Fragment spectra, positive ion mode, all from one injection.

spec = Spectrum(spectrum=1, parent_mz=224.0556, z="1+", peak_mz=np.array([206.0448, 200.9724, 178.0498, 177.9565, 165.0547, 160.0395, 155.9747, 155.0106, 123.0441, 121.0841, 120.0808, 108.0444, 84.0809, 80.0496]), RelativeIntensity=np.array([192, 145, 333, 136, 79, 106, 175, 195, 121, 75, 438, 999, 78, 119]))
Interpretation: Tentative composition C10H10NO5+. (p = 0.53). Retention 38 s.
Peak assignments: 206.0448: C10H8NO4+ (loss of H2O); 178.0498: C9H8NO3+ (loss of CH2O2); 165.0547: C9H9O3+ (loss of CHNO2); 160.0395: C9H6NO2+ (loss of CH2O2 + H2O); 123.0441: C7H7O2+; 108.0444: C6H6NO+; 80.0496: C5H6N+

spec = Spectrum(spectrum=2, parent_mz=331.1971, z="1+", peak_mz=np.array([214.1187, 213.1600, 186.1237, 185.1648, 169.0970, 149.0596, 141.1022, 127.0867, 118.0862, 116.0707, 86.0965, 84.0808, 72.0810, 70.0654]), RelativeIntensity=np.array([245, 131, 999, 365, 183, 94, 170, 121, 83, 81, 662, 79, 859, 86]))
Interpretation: [M+H]+ of C14H26N4O5; a weak lead is Asn-Val-Val, CC(C)C(NC(=O)C(NC(=O)C(N)CC(N)=O)C(C)C)C(=O)O or something close to it. Class: Polypeptides. (p = 0.52). Retention 45 s.
Peak assignments: 214.1187: C9H16N3O3+; 213.1600: C11H21N2O2+; 186.1237: C8H16N3O2+; 185.1648: C10H21N2O+; 169.0970: C8H13N2O2+; 149.0596: C9H9O2+; 141.1022: C7H13N2O+; 127.0867: C6H11N2O+; 118.0862: C5H12NO2+; 116.0707: C5H10NO2+; 86.0965: C5H12N+; 84.0808: C5H10N+; 72.0810: C4H10N+; 70.0654: C4H8N+
Structure candidates for C14H26N4O5 [M+H]+, most likely first: 0.37 Asn-Val-Val, CC(C)C(NC(=O)C(NC(=O)C(N)CC(N)=O)C(C)C)C(=O)O; 0.63 not listed

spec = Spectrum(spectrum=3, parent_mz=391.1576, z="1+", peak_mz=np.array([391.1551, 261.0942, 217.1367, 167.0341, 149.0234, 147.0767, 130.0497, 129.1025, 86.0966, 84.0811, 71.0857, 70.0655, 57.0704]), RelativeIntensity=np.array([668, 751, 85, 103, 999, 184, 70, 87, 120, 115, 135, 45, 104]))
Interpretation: Small ions: 147.0767 C5H11N2O3+, 130.0497 C5H8NO3+, 129.1025 C6H13N2O+, 86.0966 C5H12N+, 84.0811 C5H10N+, 71.0857 C5H11+, 57.0704 C4H9+. Retention 46 s.

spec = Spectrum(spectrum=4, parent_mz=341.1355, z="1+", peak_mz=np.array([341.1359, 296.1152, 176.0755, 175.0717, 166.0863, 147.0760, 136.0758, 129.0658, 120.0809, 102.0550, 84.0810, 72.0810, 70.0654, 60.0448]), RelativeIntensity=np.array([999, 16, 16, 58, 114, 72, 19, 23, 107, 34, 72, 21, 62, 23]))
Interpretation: Mass differences fit CH3NO to 296.1152. Small ions: 147.0760 C5H11N2O3+, 136.0758 C8H10NO+, 129.0658 C5H9N2O2+, 120.0809 C8H10N+, 102.0550 C4H8NO2+, 84.0810 C5H10N+, 72.0810 C4H10N+, 70.0654 C4H8N+, 60.0448 C2H6NO+. Commonly read as 136.0758 (tyrosine immonium), 120.0809 (phenylalanine immonium), 84.0810 (lysine or pipecolate immonium), though other structures fit. Ranked ion formulas (unconfirmed): C16H17N6O3+ (85% of fragment height); C15H21N2O7+ (92% of fragment height). Retention 52 s.

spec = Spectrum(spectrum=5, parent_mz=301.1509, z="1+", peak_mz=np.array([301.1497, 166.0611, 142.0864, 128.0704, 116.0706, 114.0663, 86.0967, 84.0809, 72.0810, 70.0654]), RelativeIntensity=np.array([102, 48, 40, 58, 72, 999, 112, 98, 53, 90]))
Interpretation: Likely formula C12H20N4O5 ([M+H]+, ion C12H21N4O5+). (p = 0.86). Retention 58 s.
Peak assignments: 301.1497: precursor; 166.0611: C7H8N3O2+; 142.0864: C7H12NO2+; 128.0704: C6H10NO2+; 114.0663: C4H8N3O+; 86.0967: C5H12N+; 84.0809: C5H10N+; 72.0810: C4H10N+; 70.0654: C4H8N+

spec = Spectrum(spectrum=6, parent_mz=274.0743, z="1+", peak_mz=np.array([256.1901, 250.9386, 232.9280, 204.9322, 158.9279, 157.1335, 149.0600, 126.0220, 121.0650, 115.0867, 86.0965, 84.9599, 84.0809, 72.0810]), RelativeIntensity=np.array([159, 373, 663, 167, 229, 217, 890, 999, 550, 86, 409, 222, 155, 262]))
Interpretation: Tentative composition C11H16NO5S+. The call may need more than this one scan. (p = 0.80). Retention 59 s.
Peak assignments: 149.0600: C9H9O2+; 126.0220: C2H8NO3S+; 121.0650: C8H9O+; 86.0965: C5H12N+; 84.0809: C5H10N+; 72.0810: C4H10N+
Structure candidates for C11H15NO5S [M+H]+, most likely first: 0.14 O=C(CCc1cccc(O)c1)NCCS(=O)(=O)O (in silico); 0.86 not listed

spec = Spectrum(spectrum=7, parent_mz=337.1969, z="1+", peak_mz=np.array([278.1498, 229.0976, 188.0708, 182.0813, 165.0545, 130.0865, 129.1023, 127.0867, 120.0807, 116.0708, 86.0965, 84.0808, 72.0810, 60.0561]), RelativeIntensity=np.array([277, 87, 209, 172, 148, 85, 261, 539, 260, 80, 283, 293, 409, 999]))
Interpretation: Small ions: 130.0865 C6H12NO2+, 129.1023 C6H13N2O+, 127.0867 C6H11N2O+, 120.0807 C8H10N+, 116.0708 C5H10NO2+, 86.0965 C5H12N+, 84.0808 C5H10N+, 72.0810 C4H10N+. Commonly read as 120.0807 (phenylalanine immonium), 86.0965 (leucine or isoleucine immonium), 84.0808 (lysine or pipecolate immonium), though other structures fit. Retention 62 s.

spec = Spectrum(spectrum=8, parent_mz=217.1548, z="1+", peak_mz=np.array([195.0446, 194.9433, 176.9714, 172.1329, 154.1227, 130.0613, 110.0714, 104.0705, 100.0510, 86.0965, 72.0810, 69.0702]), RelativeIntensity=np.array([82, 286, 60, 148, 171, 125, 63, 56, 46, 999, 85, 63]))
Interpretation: Likely formula C10H20N2O3 ([M+H]+, ion C10H21N2O3+). (p = 0.86). Retention 63 s.
Peak assignments: 172.1329: C9H18NO2+ (loss of CH3NO); 154.1227: C9H16NO+ (loss of CH5NO2); 104.0705: C4H10NO2+; 86.0965: C5H12N+; 72.0810: C4H10N+; 69.0702: C5H9+

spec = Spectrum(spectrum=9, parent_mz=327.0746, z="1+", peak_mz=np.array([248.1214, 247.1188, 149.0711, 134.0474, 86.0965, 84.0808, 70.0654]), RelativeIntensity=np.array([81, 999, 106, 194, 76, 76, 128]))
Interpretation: Mass differences fit SO3 to 247.1188. Small ions: 86.0965 C5H12N+, 84.0808 C5H10N+, 70.0654 C4H8N+. Ranked ion formulas (unconfirmed): C12H15N4O5S+ (78% of fragment height). Retention 79 s.

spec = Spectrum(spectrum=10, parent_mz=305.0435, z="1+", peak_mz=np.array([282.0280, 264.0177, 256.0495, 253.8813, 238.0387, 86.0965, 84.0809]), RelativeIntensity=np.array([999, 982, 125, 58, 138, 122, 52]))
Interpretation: Small ions: 86.0965 C5H12N+, 84.0809 C5H10N+. Retention 95 s.

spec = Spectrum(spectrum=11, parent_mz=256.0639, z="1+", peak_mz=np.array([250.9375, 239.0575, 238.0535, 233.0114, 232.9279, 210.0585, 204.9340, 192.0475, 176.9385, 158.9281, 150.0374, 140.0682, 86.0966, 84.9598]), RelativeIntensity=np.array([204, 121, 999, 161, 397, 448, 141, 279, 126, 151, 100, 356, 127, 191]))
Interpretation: Mass differences fit H2O to 238.0535, CH2O2 to 210.0585, CH2O2 + H2O to 192.0475. Small ions: 86.0966 C5H12N+. Retention 105 s.

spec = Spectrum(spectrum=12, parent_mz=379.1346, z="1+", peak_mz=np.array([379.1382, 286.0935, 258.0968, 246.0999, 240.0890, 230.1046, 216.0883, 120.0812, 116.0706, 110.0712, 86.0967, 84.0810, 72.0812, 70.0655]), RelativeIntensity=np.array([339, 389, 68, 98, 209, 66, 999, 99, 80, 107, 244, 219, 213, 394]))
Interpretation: Likely formula C15H18N6O6 ([M+H]+, ion C15H19N6O6+). A better scan would help confirm this. (p = 0.80). Retention 119 s.
Peak assignments: 379.1382: precursor; 286.0935: C13H12N5O3+ (loss of C2H7NO3); 258.0968: C11H16NO6+; 216.0883: C10H10N5O+; 120.0812: C8H10N+; 116.0706: C5H10NO2+; 110.0712: C5H8N3+; 86.0967: C5H12N+; 84.0810: C5H10N+; 72.0812: C4H10N+; 70.0655: C4H8N+
Structure candidates for C15H18N6O6 [M+H]+, most likely first: 0.16 COC(=O)NC(C(=O)O)C(O)Cc1c(C)nc2n(C)c3nc[nH]c3c(=O)n12 (in silico); 0.84 not listed

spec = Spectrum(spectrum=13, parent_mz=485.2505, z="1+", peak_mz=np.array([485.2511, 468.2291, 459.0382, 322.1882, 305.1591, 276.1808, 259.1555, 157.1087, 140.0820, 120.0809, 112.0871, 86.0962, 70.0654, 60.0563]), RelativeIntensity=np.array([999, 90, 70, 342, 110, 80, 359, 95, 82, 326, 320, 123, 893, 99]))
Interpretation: [M+H]+ of C24H32N6O5; probably Arg-Phe-Tyr, NC(N)=NCCCC(N)C(=O)NC(Cc1ccccc1)C(=O)NC(Cc1ccc(O)cc1)C(=O)O or a near isomer. Class: Polypeptides. (p = 0.75). Retention 120 s.
Peak assignments: 485.2511: precursor; 322.1882: C15H24N5O3+; 259.1555: C14H19N4O+; 157.1087: C6H13N4O+; 140.0820: C6H10N3O+; 120.0809: C8H10N+; 112.0871: C5H10N3+; 86.0962: C5H12N+; 70.0654: C4H8N+
Structure candidates for C24H32N6O5 [M+H]+, most likely first: 0.75 Arg-Phe-Tyr, NC(N)=NCCCC(N)C(=O)NC(Cc1ccccc1)C(=O)NC(Cc1ccc(O)cc1)C(=O)O; 0.25 not listed

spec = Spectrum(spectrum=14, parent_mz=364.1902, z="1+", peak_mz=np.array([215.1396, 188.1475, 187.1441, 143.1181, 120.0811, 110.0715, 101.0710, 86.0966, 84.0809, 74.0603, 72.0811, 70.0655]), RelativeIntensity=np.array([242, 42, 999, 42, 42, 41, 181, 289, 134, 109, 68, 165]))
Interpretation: [M+H]+ of C15H29N3O5S; a weak lead is Ile-Thr-Met, CCC(C)C(N)C(=O)NC(C(=O)NC(CCSC)C(=O)O)C(C)O or something close to it. (p = 0.51). Retention 125 s.
Peak assignments: 215.1396: C10H19N2O3+; 187.1441: C9H19N2O2+; 143.1181: C7H15N2O+; 120.0811: C8H10N+; 110.0715: C5H8N3+; 101.0710: C4H9N2O+; 86.0966: C5H12N+; 84.0809: C5H10N+; 74.0603: C3H8NO+; 72.0811: C4H10N+; 70.0655: C4H8N+

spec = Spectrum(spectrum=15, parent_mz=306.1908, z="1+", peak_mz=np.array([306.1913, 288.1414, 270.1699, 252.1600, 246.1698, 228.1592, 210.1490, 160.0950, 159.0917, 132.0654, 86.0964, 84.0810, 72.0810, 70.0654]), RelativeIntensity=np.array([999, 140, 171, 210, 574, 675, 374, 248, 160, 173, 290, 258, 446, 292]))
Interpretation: Likely formula C14H27NO6 ([M+H]+, ion C14H28NO6+). (p = 0.83). Retention 136 s.
Peak assignments: 306.1913: precursor; 270.1699: C14H24NO4+ (loss of 2 H2O); 252.1600: C14H22NO3+ (loss of 3 H2O); 246.1698: C12H24NO4+ (loss of C2H4O2); 228.1592: C12H22NO3+ (loss of C2H6O3); 210.1490: C12H20NO2+ (loss of C2H8O4); 132.0654: C5H10NO3+; 86.0964: C5H12N+; 84.0810: C5H10N+; 72.0810: C4H10N+; 70.0654: C4H8N+

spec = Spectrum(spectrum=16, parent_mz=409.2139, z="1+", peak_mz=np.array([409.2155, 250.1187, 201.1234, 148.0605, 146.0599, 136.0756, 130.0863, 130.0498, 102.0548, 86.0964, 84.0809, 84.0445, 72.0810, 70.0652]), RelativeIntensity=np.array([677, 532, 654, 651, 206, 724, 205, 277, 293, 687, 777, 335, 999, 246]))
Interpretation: Small ions: 148.0605 C5H10NO4+, 136.0756 C8H10NO+, 130.0863 C6H12NO2+, 130.0498 C5H8NO3+, 102.0548 C4H8NO2+, 86.0964 C5H12N+, 84.0809 C5H10N+, 84.0445 C4H6NO+, 72.0810 C4H10N+, 70.0652 C4H8N+. Commonly read as 136.0756 (tyrosine immonium), 86.0964 (leucine or isoleucine immonium), 84.0809 (lysine or pipecolate immonium), though other structures fit. Retention 138 s.

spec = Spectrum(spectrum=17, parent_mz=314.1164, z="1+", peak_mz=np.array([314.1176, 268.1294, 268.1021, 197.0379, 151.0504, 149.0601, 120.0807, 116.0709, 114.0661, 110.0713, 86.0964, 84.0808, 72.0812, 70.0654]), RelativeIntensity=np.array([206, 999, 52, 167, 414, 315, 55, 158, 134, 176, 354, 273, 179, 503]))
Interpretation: Ranked ion formulas (unconfirmed): C13H20N3O4S+ (95% of fragment height). The first would be C13H19N3O4S as [M+H]+. Under C13H20N3O4S+: assigned ions: 268.1294 C12H18N3O4+, 197.0379 C8H9N2O2S+, 151.0504 C7H7N2O2+, 149.0601 C9H9O2+, 120.0807 C8H10N+, 116.0709 C5H10NO2+, 114.0661 C4H8N3O+, 110.0713 C5H8N3+, 86.0964 C5H12N+, 84.0808 C5H10N+, 72.0812 C4H10N+, 70.0654 C4H8N+. Retention 149 s.

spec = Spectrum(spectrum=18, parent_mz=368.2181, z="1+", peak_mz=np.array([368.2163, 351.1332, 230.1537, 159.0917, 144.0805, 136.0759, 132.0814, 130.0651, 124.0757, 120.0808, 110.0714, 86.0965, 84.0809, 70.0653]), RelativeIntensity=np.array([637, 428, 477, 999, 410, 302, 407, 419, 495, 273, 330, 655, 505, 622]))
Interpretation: Tentative composition C18H30N3O5+. This ion alone may not settle the call. (p = 0.87). Retention 151 s.
Peak assignments: 368.2163: precursor; 230.1537: C15H20NO+; 159.0917: C10H11N2+; 144.0805: C10H10N+; 136.0759: C8H10NO+; 132.0814: C9H10N+; 130.0651: C9H8N+; 124.0757: C7H10NO+; 120.0808: C8H10N+; 110.0714: C5H8N3+; 86.0965: C5H12N+; 84.0809: C5H10N+; 70.0653: C4H8N+

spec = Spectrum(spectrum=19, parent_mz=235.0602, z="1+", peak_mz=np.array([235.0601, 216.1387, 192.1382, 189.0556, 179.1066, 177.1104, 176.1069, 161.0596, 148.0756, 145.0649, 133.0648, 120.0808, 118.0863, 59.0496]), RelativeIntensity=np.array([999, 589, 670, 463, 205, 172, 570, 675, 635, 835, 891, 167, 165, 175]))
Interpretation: Mass differences fit CH2O2 to 189.0556, C2H2O3 to 161.0596. Small ions: 118.0863 C5H12NO2+. Retention 160 s.

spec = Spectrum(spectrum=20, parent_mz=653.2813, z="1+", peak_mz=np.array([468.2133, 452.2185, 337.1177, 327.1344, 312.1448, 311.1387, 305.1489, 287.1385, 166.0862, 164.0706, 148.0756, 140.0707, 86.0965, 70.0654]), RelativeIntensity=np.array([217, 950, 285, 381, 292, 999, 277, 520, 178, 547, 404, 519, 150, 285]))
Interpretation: Tentative composition C33H41N4O10+. (p = 0.54). Retention 175 s.
Peak assignments: 468.2133: C25H30N3O6+; 452.2185: C25H30N3O5+; 337.1177: C19H17N2O4+; 327.1344: C18H19N2O4+; 311.1387: C18H19N2O3+; 305.1489: C16H21N2O4+; 287.1385: C16H19N2O3+; 166.0862: C9H12NO2+; 164.0706: C9H10NO2+; 148.0756: C9H10NO+; 140.0707: C7H10NO2+; 86.0965: C5H12N+; 70.0654: C4H8N+

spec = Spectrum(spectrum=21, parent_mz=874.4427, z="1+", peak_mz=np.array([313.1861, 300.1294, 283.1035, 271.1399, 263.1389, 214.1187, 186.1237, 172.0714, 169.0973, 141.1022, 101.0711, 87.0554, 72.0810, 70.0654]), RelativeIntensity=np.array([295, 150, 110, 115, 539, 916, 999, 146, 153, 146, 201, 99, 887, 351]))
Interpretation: Tentative composition C39H60N11O12+. (p = 0.69). Retention 177 s.
Peak assignments: 263.1389: C14H19N2O3+; 214.1187: C9H16N3O3+; 186.1237: C8H16N3O2+; 172.0714: C6H10N3O3+; 169.0973: C8H13N2O2+; 141.1022: C7H13N2O+; 101.0711: C4H9N2O+; 87.0554: C3H7N2O+; 72.0810: C4H10N+; 70.0654: C4H8N+

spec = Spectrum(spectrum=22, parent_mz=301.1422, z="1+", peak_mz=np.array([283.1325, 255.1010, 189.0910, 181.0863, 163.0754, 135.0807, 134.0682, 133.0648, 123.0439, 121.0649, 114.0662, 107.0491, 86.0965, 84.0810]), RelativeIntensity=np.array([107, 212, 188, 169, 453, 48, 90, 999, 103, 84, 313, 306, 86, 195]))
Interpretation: Mass differences fit H2O to 283.1325, C2H6O to 255.1010. Small ions: 123.0439 C7H7O2+, 121.0649 C8H9O+, 114.0662 C4H8N3O+, 107.0491 C7H7O+, 86.0965 C5H12N+, 84.0810 C5H10N+. Commonly read as 84.0810 (lysine or pipecolate immonium), though other structures fit. Retention 189 s.

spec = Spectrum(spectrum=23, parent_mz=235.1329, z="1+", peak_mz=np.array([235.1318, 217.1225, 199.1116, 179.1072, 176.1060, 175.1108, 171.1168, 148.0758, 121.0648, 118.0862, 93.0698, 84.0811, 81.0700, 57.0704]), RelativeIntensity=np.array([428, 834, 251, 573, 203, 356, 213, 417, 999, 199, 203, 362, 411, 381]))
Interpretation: Mass differences fit H2O to 217.1225, 2 H2O to 199.1116, CH2O2 + H2O to 171.1168. Small ions: 171.1168 C13H15+, 121.0648 C8H9O+, 93.0698 C7H9+, 84.0811 C5H10N+, 81.0700 C6H9+, 57.0704 C4H9+. Commonly read as 84.0811 (lysine or pipecolate immonium), though other structures fit. Retention 196 s.

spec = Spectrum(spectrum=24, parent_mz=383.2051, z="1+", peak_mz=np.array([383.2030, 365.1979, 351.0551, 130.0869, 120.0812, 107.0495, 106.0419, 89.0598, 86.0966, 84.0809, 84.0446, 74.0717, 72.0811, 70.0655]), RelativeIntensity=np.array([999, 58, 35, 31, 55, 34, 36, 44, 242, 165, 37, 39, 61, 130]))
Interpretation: Small ions: 130.0869 C6H12NO2+, 120.0812 C8H10N+, 107.0495 C7H7O+, 89.0598 C4H9O2+, 86.0966 C5H12N+, 84.0809 C5H10N+, 84.0446 C4H6NO+, 74.0717 C2H8N3+, 72.0811 C4H10N+, 70.0655 C4H8N+. Commonly read as 120.0812 (phenylalanine immonium), 89.0598 (polyethylene glycol unit), 86.0966 (leucine or isoleucine immonium), though other structures fit. Ranked ion formulas (unconfirmed): C14H32N4O6P+ (81% of fragment height); C19H28N4NaO3+ (81% of fragment height). Retention 199 s.

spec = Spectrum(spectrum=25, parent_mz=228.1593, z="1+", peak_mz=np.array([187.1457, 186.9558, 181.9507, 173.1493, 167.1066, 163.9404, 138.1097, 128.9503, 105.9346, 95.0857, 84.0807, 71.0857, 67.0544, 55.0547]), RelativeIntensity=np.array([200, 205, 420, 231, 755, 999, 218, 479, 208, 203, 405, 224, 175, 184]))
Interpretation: Tentative composition C12H22NO3+. Retention 232 s.

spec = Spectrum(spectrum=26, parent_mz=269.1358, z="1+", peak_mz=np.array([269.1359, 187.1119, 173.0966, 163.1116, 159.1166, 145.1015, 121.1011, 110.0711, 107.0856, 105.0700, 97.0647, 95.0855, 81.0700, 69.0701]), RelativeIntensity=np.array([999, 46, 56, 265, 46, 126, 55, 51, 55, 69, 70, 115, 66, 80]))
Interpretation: Small ions: 159.1166 C12H15+, 145.1015 C11H13+, 110.0711 C5H8N3+, 107.0856 C8H11+, 105.0700 C8H9+, 97.0647 C6H9O+, 95.0855 C7H11+, 81.0700 C6H9+, 69.0701 C5H9+. Commonly read as 110.0711 (histidine immonium), though other structures fit. Retention 237 s.

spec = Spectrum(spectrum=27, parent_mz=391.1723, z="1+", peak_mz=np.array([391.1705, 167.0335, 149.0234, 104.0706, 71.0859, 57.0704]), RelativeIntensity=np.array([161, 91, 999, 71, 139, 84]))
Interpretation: Small ions: 104.0706 C4H10NO2+, 71.0859 C5H11+, 57.0704 C4H9+. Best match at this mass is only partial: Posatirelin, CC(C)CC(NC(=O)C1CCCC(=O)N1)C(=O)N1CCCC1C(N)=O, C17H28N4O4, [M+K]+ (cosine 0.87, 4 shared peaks). Retention 241 s.

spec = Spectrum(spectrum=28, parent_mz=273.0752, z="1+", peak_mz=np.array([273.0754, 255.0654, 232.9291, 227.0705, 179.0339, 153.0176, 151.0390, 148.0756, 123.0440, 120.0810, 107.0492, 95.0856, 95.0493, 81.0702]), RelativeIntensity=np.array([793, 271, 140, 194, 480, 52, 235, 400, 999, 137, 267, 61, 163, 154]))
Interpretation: Mass differences fit H2O to 255.0654, CH2O2 to 227.0705. Small ions: 123.0440 C7H7O2+, 120.0810 C8H10N+, 107.0492 C7H7O+, 95.0856 C7H11+, 95.0493 C6H7O+, 81.0702 C6H9+. Retention 242 s.

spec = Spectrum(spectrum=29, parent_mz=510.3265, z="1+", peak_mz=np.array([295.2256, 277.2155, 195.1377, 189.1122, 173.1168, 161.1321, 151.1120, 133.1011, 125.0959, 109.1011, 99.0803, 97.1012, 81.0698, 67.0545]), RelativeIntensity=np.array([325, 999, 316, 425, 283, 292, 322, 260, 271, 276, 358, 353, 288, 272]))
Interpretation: Likely formula C24H44O10 ([M+NH4]+, ion C24H48NO10+). (p = 0.88). Retention 246 s.
Peak assignments: 277.2155: C18H29O2+; 195.1377: C12H19O2+; 189.1122: C9H17O4+; 173.1168: C9H17O3+; 161.1321: C12H17+; 151.1120: C10H15O+; 133.1011: C10H13+; 125.0959: C8H13O+; 109.1011: C8H13+; 99.0803: C6H11O+; 97.1012: C7H13+; 81.0698: C6H9+; 67.0545: C5H7+

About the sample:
Source: Mus musculus
Acquired on: Q Exactive
Study design: Fecal metabolomics of mice on different diets (high-fat, low-fat, normal chow) comparing wild type with Fpr1 knockout mice, plus ob/ob mice. The study asks how Fpr1 loss and diet shape the gut metabolome in type 2 diabetes models.
Preparation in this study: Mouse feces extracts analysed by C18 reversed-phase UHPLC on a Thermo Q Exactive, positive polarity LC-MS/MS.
This injection: genotype: ob/ob leptin-deficient; material: feces; medium: normal chow diet
Study: SEED - Fpr1
